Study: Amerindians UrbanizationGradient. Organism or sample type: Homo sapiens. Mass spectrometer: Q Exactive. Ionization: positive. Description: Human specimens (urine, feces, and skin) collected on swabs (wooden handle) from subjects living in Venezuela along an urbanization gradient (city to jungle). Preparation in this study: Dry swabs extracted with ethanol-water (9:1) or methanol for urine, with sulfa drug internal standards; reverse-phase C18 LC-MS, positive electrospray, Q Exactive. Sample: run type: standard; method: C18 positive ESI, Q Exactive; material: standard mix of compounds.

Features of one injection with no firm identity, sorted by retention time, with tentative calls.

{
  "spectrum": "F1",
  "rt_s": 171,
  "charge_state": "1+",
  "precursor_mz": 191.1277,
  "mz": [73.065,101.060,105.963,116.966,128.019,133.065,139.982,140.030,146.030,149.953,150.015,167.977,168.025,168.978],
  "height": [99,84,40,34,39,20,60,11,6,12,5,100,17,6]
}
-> Likely formula C9H18O4 ([M+H]+, ion C9H19O4+). Much of the strong signal is not assigned to this ion.

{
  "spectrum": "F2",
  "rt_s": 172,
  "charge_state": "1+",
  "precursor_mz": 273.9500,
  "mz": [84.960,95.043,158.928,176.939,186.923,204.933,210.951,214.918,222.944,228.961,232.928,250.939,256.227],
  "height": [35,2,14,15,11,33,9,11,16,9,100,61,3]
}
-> Reads as inorganic or metal-containing ion. Estimated probability 0.80.

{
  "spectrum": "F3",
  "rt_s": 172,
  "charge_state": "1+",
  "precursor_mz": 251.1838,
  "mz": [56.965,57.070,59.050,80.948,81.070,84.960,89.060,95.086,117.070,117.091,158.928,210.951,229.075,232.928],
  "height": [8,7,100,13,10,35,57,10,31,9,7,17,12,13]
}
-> Low-mass fragments fit 117.091 C6H13O2+, 95.086 C7H11+, 89.060 C4H9O2+, 81.070 C6H9+, 57.070 C4H9+. Often a marker: 89.060 (polyethylene glycol unit); isomers are possible. Formula: undetermined. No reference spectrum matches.

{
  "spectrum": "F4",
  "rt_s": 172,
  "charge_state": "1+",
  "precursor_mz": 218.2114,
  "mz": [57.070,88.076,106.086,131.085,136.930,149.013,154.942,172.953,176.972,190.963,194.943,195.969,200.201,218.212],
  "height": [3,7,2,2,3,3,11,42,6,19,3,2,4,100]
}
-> The ion is C12H28NO2+.

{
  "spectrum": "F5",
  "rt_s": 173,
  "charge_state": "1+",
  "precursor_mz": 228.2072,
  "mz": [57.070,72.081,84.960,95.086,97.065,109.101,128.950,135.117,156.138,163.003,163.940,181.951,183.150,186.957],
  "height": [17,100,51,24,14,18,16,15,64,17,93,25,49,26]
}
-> Tentative composition C12H26N3O+. This scan alone may not settle the call. Estimated probability 0.90.
Fragment ions: 183.150 = C10H19N2O+ (loss of C2H7N) | 156.138 = C9H18NO+ (loss of C3H8N2) | 135.117 = C10H15+ (loss of C2H11N3O) | 109.101 = C8H13+ | 97.065 = C6H9O+ | 95.086 = C7H11+ | 72.081 = C4H10N+ | 57.070 = C4H9+

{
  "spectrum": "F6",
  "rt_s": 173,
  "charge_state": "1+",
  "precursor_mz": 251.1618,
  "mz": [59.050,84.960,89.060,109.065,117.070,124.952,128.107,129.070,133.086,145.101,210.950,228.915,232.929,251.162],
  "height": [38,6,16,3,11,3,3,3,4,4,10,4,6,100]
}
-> Low-mass fragments fit 133.086 C6H13O3+, 128.107 C7H14NO+, 89.060 C4H9O2+, 59.050 C3H7O+. Often a marker: 89.060 (polyethylene glycol unit); isomers are possible. Formula: undetermined. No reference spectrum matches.

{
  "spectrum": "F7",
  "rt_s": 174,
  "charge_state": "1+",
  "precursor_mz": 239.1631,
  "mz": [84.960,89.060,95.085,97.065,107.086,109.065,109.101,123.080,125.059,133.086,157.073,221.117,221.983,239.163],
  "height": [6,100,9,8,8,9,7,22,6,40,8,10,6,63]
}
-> Low-mass fragments fit 133.086 C6H13O3+, 123.080 C8H11O+, 109.101 C8H13+, 109.065 C7H9O+, 107.086 C8H11+, 97.065 C6H9O+, 95.085 C7H11+, 89.060 C4H9O2+. Often a marker: 133.086 (polyethylene glycol unit), 89.060 (polyethylene glycol unit); isomers are possible. Formula: undetermined. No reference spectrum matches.

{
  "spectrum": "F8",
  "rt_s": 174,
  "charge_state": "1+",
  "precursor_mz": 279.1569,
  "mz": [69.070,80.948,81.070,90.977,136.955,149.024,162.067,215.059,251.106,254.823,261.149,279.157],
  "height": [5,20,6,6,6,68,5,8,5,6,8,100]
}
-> Tentative composition C14H24NaO4+. Another ion of the same compound would help confirm this.
